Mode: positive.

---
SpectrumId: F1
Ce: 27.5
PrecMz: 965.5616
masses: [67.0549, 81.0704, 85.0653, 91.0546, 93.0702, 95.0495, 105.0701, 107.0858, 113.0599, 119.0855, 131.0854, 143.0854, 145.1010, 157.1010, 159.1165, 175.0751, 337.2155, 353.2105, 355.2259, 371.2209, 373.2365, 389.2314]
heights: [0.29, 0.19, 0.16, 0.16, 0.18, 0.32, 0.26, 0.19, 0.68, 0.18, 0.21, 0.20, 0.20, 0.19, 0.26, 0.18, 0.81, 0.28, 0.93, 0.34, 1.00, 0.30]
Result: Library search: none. No confident formula. By mass alone: 159.1165 C12H15+, 157.1010 C12H13+, 145.1010 C11H13+, 143.0854 C11H11+, 131.0854 C10H11+, 119.0855 C9H11+, 113.0599 C6H9O2+, 107.0858 C8H11+, 105.0701 C8H9+, 95.0495 C6H7O+, 93.0702 C7H9+, 91.0546 C7H7+, 85.0653 C5H9O+, 81.0704 C6H9+.

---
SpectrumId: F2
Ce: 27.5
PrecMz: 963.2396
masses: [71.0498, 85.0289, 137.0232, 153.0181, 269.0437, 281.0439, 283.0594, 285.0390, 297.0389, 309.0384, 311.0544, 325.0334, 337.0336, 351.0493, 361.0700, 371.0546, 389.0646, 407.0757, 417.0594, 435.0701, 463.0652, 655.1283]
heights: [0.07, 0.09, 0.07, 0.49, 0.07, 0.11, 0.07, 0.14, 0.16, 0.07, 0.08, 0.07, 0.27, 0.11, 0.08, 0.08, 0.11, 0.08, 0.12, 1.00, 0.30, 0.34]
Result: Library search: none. No confident formula. By mass alone: 85.0289 C4H5O2+.

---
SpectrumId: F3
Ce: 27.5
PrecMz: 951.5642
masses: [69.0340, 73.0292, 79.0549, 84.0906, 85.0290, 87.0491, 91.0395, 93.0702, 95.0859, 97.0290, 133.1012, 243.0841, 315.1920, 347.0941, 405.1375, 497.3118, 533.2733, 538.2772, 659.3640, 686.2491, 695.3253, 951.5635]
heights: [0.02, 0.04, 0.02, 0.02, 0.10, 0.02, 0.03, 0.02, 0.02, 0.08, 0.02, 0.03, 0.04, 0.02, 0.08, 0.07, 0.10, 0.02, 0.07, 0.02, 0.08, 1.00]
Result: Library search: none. No confident formula. By mass alone: 133.1012 C10H13+, 97.0290 C5H5O2+, 95.0859 C7H11+, 93.0702 C7H9+, 91.0395 C3H7O3+, 85.0290 C4H5O2+, 69.0340 C4H5O+.

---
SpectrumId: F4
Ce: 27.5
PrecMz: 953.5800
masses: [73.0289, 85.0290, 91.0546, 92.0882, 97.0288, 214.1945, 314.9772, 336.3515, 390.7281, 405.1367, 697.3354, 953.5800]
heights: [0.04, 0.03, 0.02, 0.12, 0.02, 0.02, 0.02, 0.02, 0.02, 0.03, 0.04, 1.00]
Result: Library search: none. No confident formula. By mass alone: 97.0288 C5H5O2+, 91.0546 C7H7+, 85.0290 C4H5O2+, 73.0289 C3H5O2+.

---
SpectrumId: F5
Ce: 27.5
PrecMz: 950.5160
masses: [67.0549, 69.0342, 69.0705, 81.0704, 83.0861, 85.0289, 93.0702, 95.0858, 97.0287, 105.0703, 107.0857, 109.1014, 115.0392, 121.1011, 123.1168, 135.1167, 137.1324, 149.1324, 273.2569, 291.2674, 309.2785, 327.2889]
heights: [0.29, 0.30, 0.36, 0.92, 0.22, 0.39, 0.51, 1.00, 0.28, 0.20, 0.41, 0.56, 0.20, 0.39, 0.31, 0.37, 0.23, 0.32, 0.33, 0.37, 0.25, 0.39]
ion: ["C5H7+", "C4H5O+", "C5H9+", "C6H9+", "C6H11+", "C4H5O2+", "C7H9+", "C7H11+", "C5H5O2+", "C8H9+", "C8H11+", "C8H13+", "C5H7O3+", "C9H13+", "C9H15+", "C10H15+", "C10H17+", "C11H17+", "C20H33+", null, "C20H37O2+", "C20H39O3+"]
Result: Best ion formula, uncertain: C42H80NO22+.

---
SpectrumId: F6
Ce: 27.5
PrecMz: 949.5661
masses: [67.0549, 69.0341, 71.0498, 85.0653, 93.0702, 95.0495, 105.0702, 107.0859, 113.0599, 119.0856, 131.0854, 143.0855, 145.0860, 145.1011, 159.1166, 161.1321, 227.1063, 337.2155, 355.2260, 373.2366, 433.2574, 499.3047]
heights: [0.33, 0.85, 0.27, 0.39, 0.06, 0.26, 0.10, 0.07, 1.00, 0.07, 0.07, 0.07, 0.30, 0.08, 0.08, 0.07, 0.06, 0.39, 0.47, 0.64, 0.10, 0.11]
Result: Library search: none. No confident formula. By mass alone: 161.1321 C12H17+, 159.1166 C12H15+, 145.1011 C11H13+, 145.0860 C7H13O3+, 143.0855 C11H11+, 131.0854 C10H11+, 119.0856 C9H11+, 113.0599 C6H9O2+, 107.0859 C8H11+, 105.0702 C8H9+, 95.0495 C6H7O+, 93.0702 C7H9+, 85.0653 C5H9O+, 71.0498 C4H7O+.

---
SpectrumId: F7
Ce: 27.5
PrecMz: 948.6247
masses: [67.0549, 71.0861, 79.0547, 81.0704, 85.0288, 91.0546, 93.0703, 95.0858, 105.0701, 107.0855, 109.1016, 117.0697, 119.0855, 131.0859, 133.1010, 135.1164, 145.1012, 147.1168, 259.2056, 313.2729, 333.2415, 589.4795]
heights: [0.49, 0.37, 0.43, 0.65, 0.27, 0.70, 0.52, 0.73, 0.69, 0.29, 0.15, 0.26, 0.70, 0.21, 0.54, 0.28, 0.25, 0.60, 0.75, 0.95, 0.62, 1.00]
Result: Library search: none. No confident formula. By mass alone: 147.1168 C11H15+, 145.1012 C11H13+, 135.1164 C10H15+, 133.1010 C10H13+, 131.0859 C10H11+, 119.0855 C9H11+, 117.0697 C9H9+, 109.1016 C8H13+, 107.0855 C8H11+, 105.0701 C8H9+, 95.0858 C7H11+, 93.0703 C7H9+, 91.0546 C7H7+, 85.0288 C4H5O2+, 81.0704 C6H9+, 79.0547 C6H7+, 71.0861 C5H11+.

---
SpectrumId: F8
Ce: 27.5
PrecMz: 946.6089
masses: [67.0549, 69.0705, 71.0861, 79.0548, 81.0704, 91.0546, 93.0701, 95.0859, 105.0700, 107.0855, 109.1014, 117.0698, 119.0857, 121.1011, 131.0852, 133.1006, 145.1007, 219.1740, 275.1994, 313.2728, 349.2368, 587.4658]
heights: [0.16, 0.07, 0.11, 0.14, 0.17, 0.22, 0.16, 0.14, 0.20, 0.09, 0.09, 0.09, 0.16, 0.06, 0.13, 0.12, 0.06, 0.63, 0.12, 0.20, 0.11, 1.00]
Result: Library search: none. No confident formula. By mass alone: 131.0852 C10H11+, 121.1011 C9H13+, 119.0857 C9H11+, 117.0698 C9H9+, 109.1014 C8H13+, 107.0855 C8H11+, 105.0700 C8H9+, 95.0859 C7H11+, 93.0701 C7H9+, 91.0546 C7H7+, 81.0704 C6H9+, 79.0548 C6H7+, 71.0861 C5H11+, 69.0705 C5H9+.

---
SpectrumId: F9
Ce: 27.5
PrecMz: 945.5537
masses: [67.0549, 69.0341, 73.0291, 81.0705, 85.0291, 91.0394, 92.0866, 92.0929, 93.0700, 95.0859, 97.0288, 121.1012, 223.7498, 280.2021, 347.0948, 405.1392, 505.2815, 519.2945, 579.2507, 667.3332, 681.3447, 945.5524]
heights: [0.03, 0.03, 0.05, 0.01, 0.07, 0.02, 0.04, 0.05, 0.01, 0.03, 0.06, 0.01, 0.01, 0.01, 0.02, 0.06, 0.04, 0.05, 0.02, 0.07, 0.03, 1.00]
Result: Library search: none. No confident formula. By mass alone: 121.1012 C9H13+, 97.0288 C5H5O2+, 95.0859 C7H11+, 93.0700 C7H9+, 91.0394 C3H7O3+, 81.0705 C6H9+.

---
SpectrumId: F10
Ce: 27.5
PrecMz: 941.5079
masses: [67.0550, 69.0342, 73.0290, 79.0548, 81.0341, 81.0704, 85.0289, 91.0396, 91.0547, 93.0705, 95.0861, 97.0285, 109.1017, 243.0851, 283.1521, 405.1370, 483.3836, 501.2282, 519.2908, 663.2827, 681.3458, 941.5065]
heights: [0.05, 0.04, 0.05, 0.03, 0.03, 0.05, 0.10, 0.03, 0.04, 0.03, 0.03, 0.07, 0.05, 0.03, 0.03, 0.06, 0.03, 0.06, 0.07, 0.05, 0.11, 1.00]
ion: ["C5H7+", "C4H5O+", "C3H5O2+", "C6H7+", "C5H5O+", "C6H9+", "C4H5O2+", "C3H7O3+", "C7H7+", "C7H9+", "C7H11+", "C5H5O2+", "C8H13+", "C9H16NaO6+", "C13H24NaO5+", "C15H26NaO11+", "C32H51O3+", "C31H33O6+", null, "C28H48NaO16+", "C33H54NaO13+", "C46H78NaO18+ (precursor)"]
Result: Ion C46H78NaO18+, likely [M+Na]+ of C46H78O18; structure open.

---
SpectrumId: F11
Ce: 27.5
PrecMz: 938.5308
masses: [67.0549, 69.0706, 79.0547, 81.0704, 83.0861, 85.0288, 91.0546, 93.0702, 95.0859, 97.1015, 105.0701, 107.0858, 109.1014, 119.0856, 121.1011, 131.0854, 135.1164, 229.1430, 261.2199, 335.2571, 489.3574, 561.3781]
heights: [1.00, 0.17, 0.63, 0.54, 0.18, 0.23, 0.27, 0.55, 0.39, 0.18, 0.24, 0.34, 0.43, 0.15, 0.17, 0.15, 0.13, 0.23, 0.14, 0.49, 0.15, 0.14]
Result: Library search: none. No confident formula. By mass alone: 135.1164 C10H15+, 131.0854 C10H11+, 121.1011 C9H13+, 119.0856 C9H11+, 109.1014 C8H13+, 107.0858 C8H11+, 105.0701 C8H9+, 97.1015 C7H13+, 95.0859 C7H11+, 93.0702 C7H9+, 91.0546 C7H7+, 85.0288 C4H5O2+, 83.0861 C6H11+, 81.0704 C6H9+, 79.0547 C6H7+.

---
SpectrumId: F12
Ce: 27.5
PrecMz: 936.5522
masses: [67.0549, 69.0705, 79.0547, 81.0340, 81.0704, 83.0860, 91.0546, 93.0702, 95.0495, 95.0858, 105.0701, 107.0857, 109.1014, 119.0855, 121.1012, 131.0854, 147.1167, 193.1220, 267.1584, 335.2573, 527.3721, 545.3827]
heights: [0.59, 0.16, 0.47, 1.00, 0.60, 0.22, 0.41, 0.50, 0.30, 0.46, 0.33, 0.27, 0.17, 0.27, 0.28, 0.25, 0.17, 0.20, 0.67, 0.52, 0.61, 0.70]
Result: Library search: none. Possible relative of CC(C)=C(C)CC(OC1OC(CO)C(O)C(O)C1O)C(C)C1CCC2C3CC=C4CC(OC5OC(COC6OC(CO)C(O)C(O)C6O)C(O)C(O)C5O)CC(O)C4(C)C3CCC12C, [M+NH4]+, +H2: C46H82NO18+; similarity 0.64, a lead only. No confident formula. By mass alone: 147.1167 C11H15+, 131.0854 C10H11+, 121.1012 C9H13+, 119.0855 C9H11+, 109.1014 C8H13+, 107.0857 C8H11+, 105.0701 C8H9+, 95.0858 C7H11+, 95.0495 C6H7O+, 93.0702 C7H9+, 91.0546 C7H7+, 83.0860 C6H11+, 81.0704 C6H9+, 81.0340 C5H5O+, 79.0547 C6H7+.

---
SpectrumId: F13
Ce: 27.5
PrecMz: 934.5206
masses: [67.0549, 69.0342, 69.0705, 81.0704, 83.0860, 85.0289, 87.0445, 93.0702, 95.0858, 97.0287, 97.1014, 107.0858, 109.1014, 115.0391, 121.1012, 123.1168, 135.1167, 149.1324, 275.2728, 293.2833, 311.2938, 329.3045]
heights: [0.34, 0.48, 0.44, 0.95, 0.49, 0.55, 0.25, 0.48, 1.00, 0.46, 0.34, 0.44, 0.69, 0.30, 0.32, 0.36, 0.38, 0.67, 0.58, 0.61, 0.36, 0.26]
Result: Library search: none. No confident formula. By mass alone: 149.1324 C11H17+, 135.1167 C10H15+, 123.1168 C9H15+, 121.1012 C9H13+, 115.0391 C5H7O3+, 109.1014 C8H13+, 107.0858 C8H11+, 97.1014 C7H13+, 97.0287 C5H5O2+, 95.0858 C7H11+, 93.0702 C7H9+, 87.0445 C4H7O2+, 85.0289 C4H5O2+, 83.0860 C6H11+, 81.0704 C6H9+.

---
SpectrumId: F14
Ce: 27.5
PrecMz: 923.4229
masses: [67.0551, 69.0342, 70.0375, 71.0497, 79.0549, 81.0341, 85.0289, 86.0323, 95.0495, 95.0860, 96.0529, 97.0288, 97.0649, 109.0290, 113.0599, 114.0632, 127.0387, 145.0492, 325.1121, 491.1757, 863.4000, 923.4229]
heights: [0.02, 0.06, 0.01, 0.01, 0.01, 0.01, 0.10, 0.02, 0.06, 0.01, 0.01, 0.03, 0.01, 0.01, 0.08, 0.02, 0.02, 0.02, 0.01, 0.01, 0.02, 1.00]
ion: ["C5H7+", "C4H5O+", null, "C4H7O+", "C6H7+", "C5H5O+", "C4H5O2+", null, "C6H7O+", "C7H11+", null, "C5H5O2+", "C6H9O+", "C6H5O2+", "C6H9O2+", null, "C6H7O3+", "C6H9O4+", "C12H21O10+", null, null, "C44H68NaO19+ (precursor)"]
Result: Ion C44H68NaO19+, likely [M+Na]+ of C44H68O19; structure open. Class: Steroids and steroid derivatives.
Possible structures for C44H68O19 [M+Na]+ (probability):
- COC1CC(OC2CCC3(C)C(CCC4C3CCC3(C)C(C5=CC(=O)OC5)C(OC(C)=O)CC43O)C2)OC(C)C1OC1OC(COC2OC(CO)C(O)C(O)C2O)C(O)C(O)C1O, p=0.30
- COC1C(OC2OC(COC3OC(CO)C(O)C(O)C3O)C(O)C(O)C2O)C(C)OC(OC2CCC3(C)C(CCC4C3CCC3(C)C(C5=CC(=O)OC5)CCC43O)C2)C1OC(C)=O, p=0.08
- other, p=0.62

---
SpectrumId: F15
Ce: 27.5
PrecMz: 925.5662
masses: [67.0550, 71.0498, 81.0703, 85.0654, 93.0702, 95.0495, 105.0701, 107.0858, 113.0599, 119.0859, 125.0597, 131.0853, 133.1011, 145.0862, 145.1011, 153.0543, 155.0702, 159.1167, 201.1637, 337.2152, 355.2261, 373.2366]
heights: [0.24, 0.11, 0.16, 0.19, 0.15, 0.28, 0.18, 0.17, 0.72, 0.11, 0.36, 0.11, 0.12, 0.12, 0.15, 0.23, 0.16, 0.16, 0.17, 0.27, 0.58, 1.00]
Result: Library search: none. No confident formula. By mass alone: 159.1167 C12H15+, 155.0702 C8H11O3+, 153.0543 C8H9O3+, 145.1011 C11H13+, 145.0862 C7H13O3+, 133.1011 C10H13+, 131.0853 C10H11+, 125.0597 C7H9O2+, 119.0859 C9H11+, 113.0599 C6H9O2+, 107.0858 C8H11+, 105.0701 C8H9+, 95.0495 C6H7O+, 93.0702 C7H9+, 85.0654 C5H9O+, 81.0703 C6H9+.

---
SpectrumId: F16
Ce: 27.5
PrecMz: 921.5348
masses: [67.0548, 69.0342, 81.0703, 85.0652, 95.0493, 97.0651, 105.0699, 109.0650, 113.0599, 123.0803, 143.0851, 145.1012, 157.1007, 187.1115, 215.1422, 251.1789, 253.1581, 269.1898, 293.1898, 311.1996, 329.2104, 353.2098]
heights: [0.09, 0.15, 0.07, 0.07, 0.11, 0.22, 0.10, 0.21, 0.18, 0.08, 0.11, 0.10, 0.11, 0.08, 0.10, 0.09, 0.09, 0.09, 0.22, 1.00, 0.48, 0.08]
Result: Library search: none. No confident formula. By mass alone: 145.1012 C11H13+, 143.0851 C11H11+, 123.0803 C8H11O+, 113.0599 C6H9O2+, 109.0650 C7H9O+, 105.0699 C8H9+, 97.0651 C6H9O+, 95.0493 C6H7O+, 85.0652 C5H9O+, 81.0703 C6H9+, 67.0548 C5H7+.

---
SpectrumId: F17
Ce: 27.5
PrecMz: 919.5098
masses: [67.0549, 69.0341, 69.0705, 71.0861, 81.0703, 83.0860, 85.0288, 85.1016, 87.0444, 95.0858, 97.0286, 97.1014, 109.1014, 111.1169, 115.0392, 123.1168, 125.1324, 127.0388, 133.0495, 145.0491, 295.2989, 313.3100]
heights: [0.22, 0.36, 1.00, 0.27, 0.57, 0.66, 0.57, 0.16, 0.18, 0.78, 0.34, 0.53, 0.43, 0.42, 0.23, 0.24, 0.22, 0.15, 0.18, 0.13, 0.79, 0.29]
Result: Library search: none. No confident formula. By mass alone: 133.0495 C5H9O4+, 127.0388 C6H7O3+, 125.1324 C9H17+, 123.1168 C9H15+, 115.0392 C5H7O3+, 111.1169 C8H15+, 109.1014 C8H13+, 97.1014 C7H13+, 97.0286 C5H5O2+, 95.0858 C7H11+, 87.0444 C4H7O2+, 85.1016 C6H13+, 85.0288 C4H5O2+, 83.0860 C6H11+, 81.0703 C6H9+, 71.0861 C5H11+.

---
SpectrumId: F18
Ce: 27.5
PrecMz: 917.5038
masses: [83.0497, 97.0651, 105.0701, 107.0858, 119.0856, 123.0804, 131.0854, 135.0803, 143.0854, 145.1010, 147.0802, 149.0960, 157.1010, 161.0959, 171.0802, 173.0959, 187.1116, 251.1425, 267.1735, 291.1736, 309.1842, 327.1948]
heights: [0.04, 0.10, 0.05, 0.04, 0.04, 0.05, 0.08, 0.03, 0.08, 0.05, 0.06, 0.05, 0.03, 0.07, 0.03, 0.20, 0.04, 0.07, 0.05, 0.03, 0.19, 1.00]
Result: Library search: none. No confident formula. By mass alone: 149.0960 C10H13O+, 143.0854 C11H11+, 131.0854 C10H11+, 97.0651 C6H9O+.

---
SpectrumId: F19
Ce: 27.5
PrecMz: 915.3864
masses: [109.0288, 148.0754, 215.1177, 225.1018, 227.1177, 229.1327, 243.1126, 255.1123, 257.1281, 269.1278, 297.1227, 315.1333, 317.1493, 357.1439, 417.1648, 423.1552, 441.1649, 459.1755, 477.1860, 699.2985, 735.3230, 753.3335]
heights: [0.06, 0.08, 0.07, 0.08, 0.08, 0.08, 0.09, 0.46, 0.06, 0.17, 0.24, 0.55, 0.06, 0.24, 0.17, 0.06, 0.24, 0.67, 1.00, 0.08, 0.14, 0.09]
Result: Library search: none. No confident formula. Losses from the precursor: C6H12O6 to 735.3230. By mass alone: 148.0754 C9H10NO+, 109.0288 C6H5O2+.

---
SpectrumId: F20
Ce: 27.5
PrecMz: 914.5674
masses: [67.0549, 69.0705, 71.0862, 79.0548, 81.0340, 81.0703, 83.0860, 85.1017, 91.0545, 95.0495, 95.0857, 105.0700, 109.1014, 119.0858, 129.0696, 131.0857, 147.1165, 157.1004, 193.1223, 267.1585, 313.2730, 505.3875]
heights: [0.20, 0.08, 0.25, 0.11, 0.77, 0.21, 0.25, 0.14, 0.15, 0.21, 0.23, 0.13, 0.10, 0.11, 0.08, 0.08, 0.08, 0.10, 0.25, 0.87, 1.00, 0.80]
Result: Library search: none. No confident formula. By mass alone: 147.1165 C11H15+, 131.0857 C10H11+, 129.0696 C10H9+, 119.0858 C9H11+, 109.1014 C8H13+, 105.0700 C8H9+, 95.0857 C7H11+, 95.0495 C6H7O+, 91.0545 C7H7+, 85.1017 C6H13+, 83.0860 C6H11+, 81.0703 C6H9+, 81.0340 C5H5O+, 79.0548 C6H7+.

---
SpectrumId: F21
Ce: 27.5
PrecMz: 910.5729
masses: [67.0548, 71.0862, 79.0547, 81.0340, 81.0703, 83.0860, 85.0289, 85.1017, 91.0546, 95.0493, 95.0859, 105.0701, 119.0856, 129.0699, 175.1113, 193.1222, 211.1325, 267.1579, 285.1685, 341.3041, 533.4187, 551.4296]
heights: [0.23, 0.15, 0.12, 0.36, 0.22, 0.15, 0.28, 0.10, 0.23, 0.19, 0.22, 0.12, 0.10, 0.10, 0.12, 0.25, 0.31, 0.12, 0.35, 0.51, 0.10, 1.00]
ion: ["C5H7+", "C5H11+", "C6H7+", "C5H5O+", "C6H9+", "C6H11+", "C4H5O2+", "C6H13+", "C7H7+", "C6H7O+", "C7H11+", "C8H9+", "C9H11+", "C10H9+", "C12H15O+", "C12H17O2+", "C12H19O3+", null, null, "C21H41O3+", "C33H57O5+", "C33H59O6+"]
Result: Ion C45H84NO17+, likely [M+NH4]+ of C45H80O17; structure open.

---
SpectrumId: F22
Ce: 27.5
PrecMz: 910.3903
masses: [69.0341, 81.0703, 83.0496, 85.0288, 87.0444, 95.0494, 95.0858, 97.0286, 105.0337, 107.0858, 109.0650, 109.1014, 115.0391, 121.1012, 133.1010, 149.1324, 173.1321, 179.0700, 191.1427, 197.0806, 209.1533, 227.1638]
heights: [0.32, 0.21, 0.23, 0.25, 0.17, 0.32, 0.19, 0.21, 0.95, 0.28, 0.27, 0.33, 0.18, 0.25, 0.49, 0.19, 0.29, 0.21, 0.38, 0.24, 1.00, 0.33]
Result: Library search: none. No confident formula. By mass alone: 173.1321 C13H17+, 149.1324 C11H17+, 133.1010 C10H13+, 121.1012 C9H13+, 115.0391 C5H7O3+, 109.1014 C8H13+, 109.0650 C7H9O+, 107.0858 C8H11+, 97.0286 C5H5O2+, 95.0858 C7H11+, 95.0494 C6H7O+, 87.0444 C4H7O2+, 85.0288 C4H5O2+, 83.0496 C5H7O+, 81.0703 C6H9+.

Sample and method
Study organism: Crataegus pinnatifida
MS platform: Q Exactive
Dataset: Reference metabolome of Crataegus pinnatifida, several tissues, redundant spectra removed
